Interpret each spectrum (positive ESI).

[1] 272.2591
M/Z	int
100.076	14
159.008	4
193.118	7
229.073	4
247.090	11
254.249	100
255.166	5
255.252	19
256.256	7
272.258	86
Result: Likely formula C16H33NO2 ([M+H]+, ion C16H34NO2+). Eluted at 6.1 min.
Fragment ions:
100.076 C5H10NO+
254.249 C16H32NO+ (loss of H2O)
272.258 precursor

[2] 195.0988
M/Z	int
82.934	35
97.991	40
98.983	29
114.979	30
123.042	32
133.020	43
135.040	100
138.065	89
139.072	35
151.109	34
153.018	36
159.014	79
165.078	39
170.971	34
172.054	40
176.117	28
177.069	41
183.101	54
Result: Mass differences fit CO2 to 151.109. By mass alone: 138.065 C6H8N3O+. Eluted at 6.2 min.

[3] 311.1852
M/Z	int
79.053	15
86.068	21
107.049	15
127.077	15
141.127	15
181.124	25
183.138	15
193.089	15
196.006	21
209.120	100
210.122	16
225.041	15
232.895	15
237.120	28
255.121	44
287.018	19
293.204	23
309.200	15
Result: Best ion formula, uncertain: C17H27O5+. A better scan would help confirm this. Much of the strong signal is not assigned to this ion. Eluted at 6.3 min.

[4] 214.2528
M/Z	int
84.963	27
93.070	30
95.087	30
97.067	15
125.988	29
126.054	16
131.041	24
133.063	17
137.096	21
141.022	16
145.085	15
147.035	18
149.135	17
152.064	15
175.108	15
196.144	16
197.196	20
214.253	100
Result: Best ion formula, uncertain: C14H32N+. Much of the strong signal is not assigned to this ion. Eluted at 6.4 min.

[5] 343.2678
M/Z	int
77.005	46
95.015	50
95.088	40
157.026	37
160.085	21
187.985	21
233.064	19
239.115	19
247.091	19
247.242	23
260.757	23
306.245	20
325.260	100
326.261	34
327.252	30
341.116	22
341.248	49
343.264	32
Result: No confident match or formula. Eluted at 6.5 min.

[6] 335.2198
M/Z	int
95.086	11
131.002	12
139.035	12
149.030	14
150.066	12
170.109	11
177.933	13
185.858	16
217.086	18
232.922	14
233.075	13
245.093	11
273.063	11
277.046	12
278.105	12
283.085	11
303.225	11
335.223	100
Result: Best ion formula, uncertain: C20H31O4+. A better scan would help confirm this. Much of the strong signal is not assigned to this ion. Eluted at 6.6 min.

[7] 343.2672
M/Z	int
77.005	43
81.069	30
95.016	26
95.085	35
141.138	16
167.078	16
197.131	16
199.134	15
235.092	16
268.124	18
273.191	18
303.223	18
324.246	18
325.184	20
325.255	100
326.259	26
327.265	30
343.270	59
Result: Mass differences fit H2O to 325.255. By mass alone: 95.085 C7H11+, 81.069 C6H9+. Candidate ion formulas, none certain: C20H39O2S+ (score 0.11, explains 34%). Eluted at 6.6 min.

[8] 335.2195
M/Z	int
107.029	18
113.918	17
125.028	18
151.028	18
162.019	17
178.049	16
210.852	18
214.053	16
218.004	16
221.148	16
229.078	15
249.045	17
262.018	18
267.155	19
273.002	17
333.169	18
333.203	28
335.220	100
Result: Best ion formula, uncertain: C18H32NaO4+. Much of the strong signal is not assigned to this ion. Eluted at 6.6 min.

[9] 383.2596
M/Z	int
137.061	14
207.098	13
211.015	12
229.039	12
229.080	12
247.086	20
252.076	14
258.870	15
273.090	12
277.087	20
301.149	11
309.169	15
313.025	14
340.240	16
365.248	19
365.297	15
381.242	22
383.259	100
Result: Mass differences fit H2O to 365.248. Eluted at 6.7 min.

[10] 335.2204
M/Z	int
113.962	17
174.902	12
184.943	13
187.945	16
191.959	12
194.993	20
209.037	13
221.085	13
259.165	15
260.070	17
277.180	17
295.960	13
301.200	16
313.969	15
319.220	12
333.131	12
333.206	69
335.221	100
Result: Best ion formula, uncertain: C20H31O4+. A better scan would help confirm this. Much of the strong signal is not assigned to this ion. Eluted at 6.7 min.

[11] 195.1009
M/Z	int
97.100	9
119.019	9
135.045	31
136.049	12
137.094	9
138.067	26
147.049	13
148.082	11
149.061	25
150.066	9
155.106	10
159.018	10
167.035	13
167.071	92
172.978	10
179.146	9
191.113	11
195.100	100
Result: By mass alone: 167.071 C9H11O3+. Eluted at 6.7 min.

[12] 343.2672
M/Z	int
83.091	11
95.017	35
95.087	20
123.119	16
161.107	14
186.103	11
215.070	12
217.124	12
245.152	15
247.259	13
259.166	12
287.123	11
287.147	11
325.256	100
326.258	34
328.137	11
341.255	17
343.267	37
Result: Mass differences fit H2O to 325.256. Eluted at 6.8 min.

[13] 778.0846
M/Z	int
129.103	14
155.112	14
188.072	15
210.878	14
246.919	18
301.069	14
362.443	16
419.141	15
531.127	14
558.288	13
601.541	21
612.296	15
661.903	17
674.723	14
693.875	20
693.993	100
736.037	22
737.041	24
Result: Mass differences fit C3H6 to 736.037. By mass alone: 129.103 C6H13N2O+. Eluted at 6.8 min.

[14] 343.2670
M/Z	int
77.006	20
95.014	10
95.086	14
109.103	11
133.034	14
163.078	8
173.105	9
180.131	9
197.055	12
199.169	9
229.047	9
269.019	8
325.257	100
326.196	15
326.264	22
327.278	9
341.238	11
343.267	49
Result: Mass differences fit H2O to 325.257. By mass alone: 95.086 C7H11+. Candidate ion formulas, none certain: C20H39O2S+ (score 0.19, explains 39%). Eluted at 6.8 min.

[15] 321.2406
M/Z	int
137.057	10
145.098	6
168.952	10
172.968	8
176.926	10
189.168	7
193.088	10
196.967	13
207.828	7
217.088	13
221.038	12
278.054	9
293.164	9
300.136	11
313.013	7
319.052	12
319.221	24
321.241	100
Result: Best ion formula, uncertain: C20H33O3+. A better scan would help confirm this. Eluted at 6.8 min.

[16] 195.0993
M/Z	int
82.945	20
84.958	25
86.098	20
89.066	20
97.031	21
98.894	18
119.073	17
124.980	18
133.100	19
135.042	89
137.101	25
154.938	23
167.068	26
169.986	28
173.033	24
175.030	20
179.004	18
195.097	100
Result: Mass differences fit C2H4 to 167.068. By mass alone: 133.100 C10H13+. Eluted at 7.0 min.

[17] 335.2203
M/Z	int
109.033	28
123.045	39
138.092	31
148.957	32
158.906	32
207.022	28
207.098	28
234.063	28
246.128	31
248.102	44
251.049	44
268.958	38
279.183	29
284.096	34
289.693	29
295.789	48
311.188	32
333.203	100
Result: By mass alone: 123.045 C7H7O2+. Eluted at 7.0 min.

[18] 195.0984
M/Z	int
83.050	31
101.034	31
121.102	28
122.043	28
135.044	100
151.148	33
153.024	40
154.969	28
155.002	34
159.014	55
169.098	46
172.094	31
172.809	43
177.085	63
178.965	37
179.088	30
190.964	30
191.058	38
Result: By mass alone: 83.050 C5H7O+. Eluted at 7.0 min.

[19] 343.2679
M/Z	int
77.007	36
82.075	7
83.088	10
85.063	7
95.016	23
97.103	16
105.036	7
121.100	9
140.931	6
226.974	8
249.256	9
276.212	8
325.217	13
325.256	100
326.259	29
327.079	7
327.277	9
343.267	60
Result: Mass differences fit H2O to 325.256. By mass alone: 121.100 C9H13+. Eluted at 7.0 min.

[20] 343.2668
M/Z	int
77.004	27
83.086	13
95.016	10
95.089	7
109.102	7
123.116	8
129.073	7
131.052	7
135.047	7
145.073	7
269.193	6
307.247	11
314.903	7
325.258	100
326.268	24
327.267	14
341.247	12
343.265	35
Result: By mass alone: 123.116 C9H15+, 83.086 C6H11+. Eluted at 7.0 min.

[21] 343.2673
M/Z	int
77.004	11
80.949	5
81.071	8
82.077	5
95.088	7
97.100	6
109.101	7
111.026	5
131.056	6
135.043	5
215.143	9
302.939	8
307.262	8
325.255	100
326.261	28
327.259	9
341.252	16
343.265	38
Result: By mass alone: 109.101 C8H13+, 81.071 C6H9+. Candidate ion formulas, none certain: C20H39O2S+ (score 0.16, explains 46%). Eluted at 7.1 min.

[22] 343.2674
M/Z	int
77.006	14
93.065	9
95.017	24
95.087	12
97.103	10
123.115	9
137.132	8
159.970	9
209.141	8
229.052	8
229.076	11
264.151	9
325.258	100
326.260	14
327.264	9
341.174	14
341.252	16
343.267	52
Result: Mass differences fit H2O to 325.258. By mass alone: 137.132 C10H17+. Eluted at 7.1 min.

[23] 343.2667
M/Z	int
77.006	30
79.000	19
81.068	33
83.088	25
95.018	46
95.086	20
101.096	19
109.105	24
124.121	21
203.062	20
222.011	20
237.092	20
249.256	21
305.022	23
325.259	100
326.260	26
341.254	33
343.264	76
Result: By mass alone: 95.086 C7H11+. Eluted at 7.1 min.

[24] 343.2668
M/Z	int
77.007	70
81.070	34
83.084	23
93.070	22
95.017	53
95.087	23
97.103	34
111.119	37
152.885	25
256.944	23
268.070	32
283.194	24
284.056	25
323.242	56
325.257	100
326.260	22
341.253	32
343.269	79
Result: Mass differences fit H2O to 325.257. By mass alone: 93.070 C7H9+, 81.070 C6H9+. Eluted at 7.2 min.

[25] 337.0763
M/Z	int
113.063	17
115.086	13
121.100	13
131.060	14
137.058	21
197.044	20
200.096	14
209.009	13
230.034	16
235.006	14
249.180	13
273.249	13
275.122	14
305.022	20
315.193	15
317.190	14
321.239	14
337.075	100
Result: By mass alone: 131.060 C8H7N2+, 121.100 C9H13+, 115.086 C5H11N2O+. Eluted at 7.2 min.

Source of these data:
Acquired on: maXis 4G
Study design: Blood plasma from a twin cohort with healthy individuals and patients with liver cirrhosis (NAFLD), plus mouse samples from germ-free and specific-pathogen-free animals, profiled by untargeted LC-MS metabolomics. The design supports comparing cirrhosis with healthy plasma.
Sample: run type: blank
Study: Nobel twin study blood plasma
